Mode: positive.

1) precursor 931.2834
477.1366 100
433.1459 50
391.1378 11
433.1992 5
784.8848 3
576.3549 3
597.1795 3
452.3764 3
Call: Ion formula probably C44H51O22+. This scan alone may not settle the call. Elutes at 315 s.

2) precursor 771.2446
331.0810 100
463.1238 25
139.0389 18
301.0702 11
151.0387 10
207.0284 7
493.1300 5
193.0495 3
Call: By mass alone: 151.0387 C8H7O3+, 139.0389 C7H7O3+. No formula scored well. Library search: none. Elutes at 237 s.

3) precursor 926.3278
147.0441 100 C9H7O2+
395.0970 81 C18H19O10+
165.0549 15 C9H9O3+
127.0394 10 C6H7O3+
109.0288 7 C6H5O2+
255.0656 6 C15H11O4+
747.0367 3
231.0485 3
887.6863 3
Call: Likely formula C42H52O22 ([M+NH4]+, ion C42H56NO22+). Elutes at 319 s.

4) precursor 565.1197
317.0654 100 C16H13O7+
257.0806 24 C15H13O4+
85.0289 20 C4H5O2+
127.0390 12 C6H7O3+
71.0497 6 C4H7O+
109.0288 5 C6H5O2+
159.0284 5 C6H7O5+
69.0342 5 C4H5O+
97.0288 5 C5H5O2+
367.1169 4 C21H19O6+ (loss of C4H6O9)
519.2120 4
145.0495 3
87.0080 3
195.0287 3
Call: Likely Isorhamnetin 3-(6''-malonylglucoside), COc1cc(-c2oc3cc(O)cc(O)c3c(=O)c2OC2OC(COC(=O)CC(=O)O)C(O)C(O)C2O)ccc1O or a close isomer (C25H24O15, [M+H]+). Likely class: Flavonoids. Elutes at 327 s.
Structure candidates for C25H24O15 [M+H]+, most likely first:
Isorhamnetin 3-(6''-malonylglucoside), COc1cc(-c2oc3cc(O)cc(O)c3c(=O)c2OC2OC(COC(=O)CC(=O)O)C(O)C(O)C2O)ccc1O (47%)
something else (53%)

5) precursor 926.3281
395.0970 100 C18H19O10+
147.0440 70 C9H7O2+
165.0546 14 C9H9O3+
127.0391 9 C6H7O3+
109.0286 5 C6H5O2+
291.0860 4 C15H15O6+
Call: Likely formula C42H52O22 ([M+NH4]+, ion C42H56NO22+). Elutes at 314 s.

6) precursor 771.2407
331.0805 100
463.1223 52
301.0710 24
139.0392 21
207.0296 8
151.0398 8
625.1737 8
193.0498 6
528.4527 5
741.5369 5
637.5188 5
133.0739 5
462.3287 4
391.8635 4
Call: Ion formula probably C30H44NO22+. What was isolated is the M+1 isotope of that ion. Elutes at 239 s.

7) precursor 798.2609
490.1492 100 C27H24NO8+
373.0913 65 C19H17O8+
454.1289 13 C27H20NO6+
301.0716 13 C16H13O6+
355.0819 11 C19H15O7+
343.0813 11 C18H15O7+
172.0759 10 C11H10NO+
588.6030 10
541.6141 8
313.0707 8 C17H13O6+
373.9792 7
190.0876 7
260.1046 7
132.1280 7
Call: Ion formula probably C39H44NO17+. Elutes at 310 s.

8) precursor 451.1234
121.0285 100 C7H5O2+
163.0390 50 C9H7O3+
219.0285 45 C11H7O5+
297.0608 33 C13H13O8+ (loss of C8H10O3)
313.0704 32 C17H13O6+ (loss of C4H10O5)
195.0288 28 C9H7O5+
261.0393 20 C13H9O6+ (loss of C8H14O5)
249.0395 20 C12H9O6+
283.0598 18 C16H11O5+ (loss of C5H12O6)
205.0492 18 C11H9O4+
367.0805 18 C20H15O7+ (loss of CH8O4)
295.0591 17
177.0181 15 C9H5O4+
279.0494 15 C13H11O7+ (loss of C8H12O4)
Call: [M+H]+ of C21H22O11; best candidate, uncertain: 6C-glucosyl-2-hydroxynaringenin, O=C(CC(=O)c1c(O)cc(O)c(C2OC(CO)C(O)C(O)C2O)c1O)c1ccc(O)cc1. Elutes at 247 s.
Structure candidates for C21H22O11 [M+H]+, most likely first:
6C-glucosyl-2-hydroxynaringenin, O=C(CC(=O)c1c(O)cc(O)c(C2OC(CO)C(O)C(O)C2O)c1O)c1ccc(O)cc1 (56%)
O=C1CC(O)(c2ccc(O)cc2)Oc2c1c(O)cc(O)c2C1OC(CO)C(O)C(O)C1O (5%)
something else (39%)

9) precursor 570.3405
184.0731 100 C5H15NO4P+
104.1073 63 C5H14NO+
570.3397 21 C26H53NO10P+ precursor
552.3309 12 C26H51NO9P+ (loss of H2O)
452.2400 11 C20H39NO8P+ (loss of C6H14O2)
86.0971 9 C5H12N+
336.2703 8
147.0442 7 C9H7O2+
336.3069 6
534.3150 5
188.1874 4
Call: Tentatively the lipid LPC 18:1;O3 (C26H52NO10P, [M+H]+). Elutes at 325 s.

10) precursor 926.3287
395.0971 100 C18H19O10+
147.0440 75 C9H7O2+
165.0546 16 C9H9O3+
127.0391 10 C6H7O3+
109.0286 6 C6H5O2+
291.0867 4 C15H15O6+
Call: Likely formula C42H52O22 ([M+NH4]+, ion C42H56NO22+). Elutes at 313 s.

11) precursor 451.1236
121.0285 100 C7H5O2+
163.0392 44 C9H7O3+
219.0286 40 C11H7O5+
313.0703 33 C17H13O6+ (loss of C4H10O5)
297.0605 30 C13H13O8+ (loss of C8H10O3)
195.0289 29 C9H7O5+
261.0403 17 C13H9O6+ (loss of C8H14O5)
283.0598 17 C16H11O5+ (loss of C5H12O6)
279.0498 17 C13H11O7+ (loss of C8H12O4)
205.0492 16 C11H9O4+
249.0388 16 C12H9O6+
193.0498 15 C10H9O4+
177.0180 13 C9H5O4+
367.0795 12
Call: [M+H]+ of C21H22O11; best candidate, uncertain: 6C-glucosyl-2-hydroxynaringenin, O=C(CC(=O)c1c(O)cc(O)c(C2OC(CO)C(O)C(O)C2O)c1O)c1ccc(O)cc1. Elutes at 248 s.
Structure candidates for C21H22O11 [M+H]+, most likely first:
6C-glucosyl-2-hydroxynaringenin, O=C(CC(=O)c1c(O)cc(O)c(C2OC(CO)C(O)C(O)C2O)c1O)c1ccc(O)cc1 (55%)
O=C1CC(O)(c2ccc(O)cc2)Oc2c1c(O)cc(O)c2C1OC(CO)C(O)C(O)C1O (5%)
something else (40%)

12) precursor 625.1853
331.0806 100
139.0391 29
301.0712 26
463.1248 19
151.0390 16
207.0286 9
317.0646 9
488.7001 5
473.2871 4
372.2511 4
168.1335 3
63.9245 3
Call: By mass alone: 139.0391 C7H7O3+. Candidate ion formulas, none certain: C22H38KN2O16+, score 0.19; C31H33N2O10S+, score 0.15; C21H38ClN2O17+, score 0.09. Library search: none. Elutes at 244 s.

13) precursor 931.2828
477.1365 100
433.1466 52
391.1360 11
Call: Ion formula probably C44H51O22+. This scan alone may not settle the call. Elutes at 314 s.

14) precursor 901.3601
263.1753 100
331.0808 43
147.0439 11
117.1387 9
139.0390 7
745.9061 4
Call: By mass alone: 139.0390 C7H7O3+, 117.1387 C6H17N2+. No formula scored well. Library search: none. Elutes at 286 s.

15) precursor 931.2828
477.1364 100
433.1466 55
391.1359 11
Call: Ion formula probably C44H51O22+. This scan alone may not settle the call. Elutes at 313 s.

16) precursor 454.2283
127.0391 100 C6H7O3+
85.0289 71 C4H5O2+
137.1325 58 C10H17+
145.0495 54 C6H9O4+
105.0186 52 C3H5O4+
95.0860 48 C7H11+
81.0705 46 C6H9+
109.0287 38 C6H5O2+
97.0288 29 C5H5O2+
113.0964 29 C7H13O+
231.0499 28 C9H11O7+
159.0288 28 C6H7O5+
263.1636 25 C16H23O3+ (loss of C3H13NO8)
161.0445 24 C6H9O5+
Call: Ion formula probably C19H36NO11+. Another ion of the same compound would help confirm this. Elutes at 315 s.

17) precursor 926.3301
395.0970 100 C18H19O10+
147.0440 76 C9H7O2+
165.0546 16 C9H9O3+
127.0391 9 C6H7O3+
109.0287 6 C6H5O2+
291.0861 4 C15H15O6+
Call: Likely formula C42H52O22 ([M+NH4]+, ion C42H56NO22+). Elutes at 312 s.

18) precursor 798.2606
373.0916 100 C19H17O8+
490.1493 73 C27H24NO8+
355.0818 30 C19H15O7+
454.1288 20 C27H20NO6+
301.0700 18 C16H13O6+
190.0856 14 C11H12NO2+
343.0816 13 C18H15O7+
130.0653 12 C9H8N+
336.2488 11
535.1437 9 C25H27O13+
472.1363 9
463.1192 7
172.0755 7 C11H10NO+
85.0290 6 C4H5O2+
Call: Ion formula probably C39H44NO17+. Elutes at 307 s.

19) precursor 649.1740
649.1734 100 C28H34NaO16+ precursor
331.1016 21 C14H19O9+
336.0901 13
341.0659 12 C18H13O7+
456.8838 7
336.1428 6
335.7613 6
287.0337 6
51.0335 4
Call: Ion formula probably C28H34NaO16+. Elutes at 242 s.
Structure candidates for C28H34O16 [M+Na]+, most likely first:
COc1c(O)cc(C2Oc3cc(O)cc(O)c3C=C2OC2OC(COC3OC(C)C(O)C(O)C3O)C(O)C(O)C2O)cc1O (12%)
something else (88%)

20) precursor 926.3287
147.0440 100 C9H7O2+
395.0970 81 C18H19O10+
165.0546 15 C9H9O3+
127.0390 8 C6H7O3+
255.0648 4 C15H11O4+
109.0287 4 C6H5O2+
291.0864 3
Call: Likely formula C42H52O22 ([M+NH4]+, ion C42H56NO22+). Elutes at 317 s.

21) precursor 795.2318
795.2309 100 C34H44NaO20+ precursor
487.1203 79 C22H24NaO11+
331.0992 12 C12H20NaO9+
633.1774 11 C28H34NaO15+ (loss of C6H10O5)
649.1722 8 C28H34NaO16+ (loss of C6H10O4)
765.2665 5
185.0423 5 C6H10NaO5+
Call: Tentatively COc1cc(C2CC(=O)c3c(O)cc(OC4OC(CO)C(O)C(O)C4O)cc3O2)ccc1OC1OC(COC2OC(C)C(O)C(O)C2O)C(O)C(O)C1O or a related isomer (C34H44O20, [M+Na]+). Likely class: Flavonoids. Elutes at 255 s.
Structure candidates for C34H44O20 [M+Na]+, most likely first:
COc1cc(C2Oc3cc(O)cc(OC4OC(CO)C(O)C(O)C4O)c3C=C2OC2OC(COC3OC(C)C(O)C(O)C3O)C(O)C(O)C2O)ccc1O (8%)
COc1cc(C2CC(=O)c3c(O)cc(OC4OC(CO)C(O)C(O)C4O)cc3O2)ccc1OC1OC(COC2OC(C)C(O)C(O)C2O)C(O)C(O)C1O (4%)
something else (88%)

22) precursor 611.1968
303.0862 100 C16H15O6+
177.0546 20 C10H9O3+
153.0182 16 C7H5O4+
171.0288 15 C7H7O5+
179.0338 7 C9H7O4+
85.0289 7 C4H5O2+
71.0498 4
Call: Tentatively Hesperidin, COc1ccc(C2CC(=O)c3c(O)cc(OC4OC(COC5OC(C)C(O)C(O)C5O)C(O)C(O)C4O)cc3O2)cc1O or a related isomer (C28H34O15, [M+H]+). Elutes at 313 s.
Structure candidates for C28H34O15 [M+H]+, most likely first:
Hesperidin, COc1ccc(C2CC(=O)c3c(O)cc(OC4OC(COC5OC(C)C(O)C(O)C5O)C(O)C(O)C4O)cc3O2)cc1O (51%)
Neohesperidin, COc1ccc(C2CC(=O)c3c(O)cc(OC4OC(CO)C(O)C(O)C4OC4OC(C)C(O)C(O)C4O)cc3O2)cc1O (15%)
something else (34%)

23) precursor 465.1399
263.0549 100 C13H11O6+
195.0289 80 C9H7O5+
69.0342 70 C4H5O+
137.0598 54 C8H9O2+
315.0863 48 C17H15O6+ (loss of C5H10O5)
303.1201 45
383.1112 39
339.0857 39 C19H15O6+ (loss of C3H10O5)
325.0696 37
245.0445 36 C13H9O5+
85.0289 36 C4H5O2+
411.1063 34
219.0293 32 C11H7O5+
153.0184 30 C7H5O4+
Call: Tentatively COc1cc(C2Oc3cc(O)cc(O)c3C(=O)C2OC2OC(C)C(O)C(O)C2O)ccc1O or a related isomer (C22H24O11, [M+H]+). Elutes at 240 s.

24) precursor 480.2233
480.2228 100 C24H34NO9+ precursor
70.0658 54 C4H8N+
147.0441 47 C9H7O2+
238.1074 36 C12H16NO4+
420.1644 23 C21H26NO8+ (loss of C3H8O)
256.1175 16 C12H18NO5+
334.1863 14 C15H28NO7+ (loss of C9H6O2)
402.1541 11 C21H24NO7+ (loss of C3H10O2)
196.0971 7 C10H14NO3+
130.0861 6 C6H12NO2+
258.1128 5 C15H16NO3+
378.1545 5 C19H24NO7+ (loss of C5H10O2)
165.0543 3 C9H9O3+
274.1285 3 C12H20NO6+
Call: Ion formula probably C24H34NO9+. Elutes at 262 s.

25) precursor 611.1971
303.0860 100 C16H15O6+
177.0546 16 C10H9O3+
153.0180 15 C7H5O4+
171.0287 12 C7H7O5+
85.0289 9 C4H5O2+
301.0706 8 C16H13O6+
179.0345 6 C9H7O4+
302.0744 5
71.0498 5 C4H7O+
Call: Tentatively Hesperidin, COc1ccc(C2CC(=O)c3c(O)cc(OC4OC(COC5OC(C)C(O)C(O)C5O)C(O)C(O)C4O)cc3O2)cc1O or a related isomer (C28H34O15, [M+H]+). Likely class: Flavonoids. Elutes at 315 s.
Structure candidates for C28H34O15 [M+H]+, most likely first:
Hesperidin, COc1ccc(C2CC(=O)c3c(O)cc(OC4OC(COC5OC(C)C(O)C(O)C5O)C(O)C(O)C4O)cc3O2)cc1O (51%)
Neohesperidin, COc1ccc(C2CC(=O)c3c(O)cc(OC4OC(CO)C(O)C(O)C4OC4OC(C)C(O)C(O)C4O)cc3O2)cc1O (15%)
something else (34%)

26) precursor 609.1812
302.0739 100
301.0705 75 C16H13O6+
464.1268 15
85.0289 5 C4H5O2+
463.1237 5 C22H23O11+ (loss of C6H10O4)
Call: Tentatively Diosmin, COc1ccc(-c2cc(=O)c3c(O)cc(OC4OC(COC5OC(C)C(O)C(O)C5O)C(O)C(O)C4O)cc3o2)cc1O or a related isomer (C28H32O15, [M+H]+). Elutes at 281 s.
Structure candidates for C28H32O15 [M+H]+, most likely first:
Diosmin, COc1ccc(-c2cc(=O)c3c(O)cc(OC4OC(COC5OC(C)C(O)C(O)C5O)C(O)C(O)C4O)cc3o2)cc1O (51%)
COc1ccc(-c2oc3cc(OC4OC(CO)C(O)C(O)C4OC4OC(C)C(O)C(O)C4O)cc(O)c3c(=O)c2O)cc1 (9%)
Diosmetin-7-O-neohesperidoside, COc1ccc(-c2cc(=O)c3c(O)cc(OC4OC(CO)C(O)C(O)C4OC4OC(C)C(O)C(O)C4O)cc3o2)cc1O (6%)
Rhamnocitrin 3-rutinoside, COc1cc(O)c2c(=O)c(OC3OC(COC4OC(C)C(O)C(O)C4O)C(O)C(O)C3O)c(-c3ccc(O)cc3)oc2c1 (4%)
something else (30%)

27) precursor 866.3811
289.1432 100 C17H21O4+
455.2060 46 C26H31O7+
263.1640 16 C16H23O3+
193.0495 6 C10H9O4+
151.0390 5 C8H7O3+
437.1960 4
Call: Ion formula probably C42H60NO18+. Elutes at 326 s.

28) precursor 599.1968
107.0495 100 C7H7O+ hydroxybenzyl
395.1123 61
407.1116 59
383.1122 50
431.1338 45 C22H23O9+ (loss of C5H12O6)
419.1126 42 C24H19O7+ (loss of C3H16O8)
289.0724 42
353.1022 41
449.1229 40 C25H21O8+ (loss of C2H14O7)
329.1015 38 C18H17O6+
461.1238 32
341.1009 32
479.1328 29 C26H23O9+ (loss of CH12O6)
365.1017 28
Call: [M+H]+ of C27H34O15, probably Phloretin + C-Hex, C-Hex, O=C(CCc1ccc(O)cc1)c1c(O)c(C2OC(CO)C(O)C(O)C2O)c(O)c(C2OC(CO)C(O)C(O)C2O)c1O. Likely class: Linear 1,3-diarylpropanoids. Elutes at 268 s.
Structure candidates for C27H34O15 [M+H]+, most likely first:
Phloretin + C-Hex, C-Hex, O=C(CCc1ccc(O)cc1)c1c(O)c(C2OC(CO)C(O)C(O)C2O)c(O)c(C2OC(CO)C(O)C(O)C2O)c1O (73%)
O=C(CCc1cc(C2OC(CO)C(O)C(O)C2O)c(O)c(C2OC(CO)C(O)C(O)C2O)c1)c1c(O)cc(O)cc1O (4%)
something else (23%)

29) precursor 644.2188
319.0810 100 C16H15O7+
301.0706 61 C16H13O6+
273.0751 55 C15H13O5+
153.0181 37 C7H5O4+
85.0289 27 C4H5O2+
195.0293 18 C9H7O5+
71.0499 14 C4H7O+
129.0550 12 C6H9O3+
336.1070 10 C16H18NO7+
127.0394 8 C6H7O3+
567.3822 7
334.1854 6 C15H28NO7+
259.0607 6 C14H11O5+
166.0135 5 C7H4NO4+
Call: Tentatively COc1ccc(C2Oc3cc(OC4OC(CO)C(O)C(O)C4OC4OC(C)C(O)C(O)C4O)cc(O)c3C(=O)C2O)cc1O or a related isomer (C28H34O16, [M+NH4]+). Likely class: Flavonoids. Elutes at 247 s.
Structure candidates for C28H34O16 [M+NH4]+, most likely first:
COc1ccc(C2Oc3cc(OC4OC(CO)C(O)C(O)C4OC4OC(C)C(O)C(O)C4O)cc(O)c3C(=O)C2O)cc1O (29%)
COc1cc(C2Oc3cc(O)cc(O)c3C(=O)C2OC2OC(COC3OC(C)C(O)C(O)C3O)C(O)C(O)C2O)ccc1O (19%)
something else (52%)

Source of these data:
Organism: Citrus hystrix
MS platform: Orbitrap Fusion
Setting: botanical garden, adult live plants
Material: leaf
Dataset: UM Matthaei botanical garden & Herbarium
Tags: Plant peptides
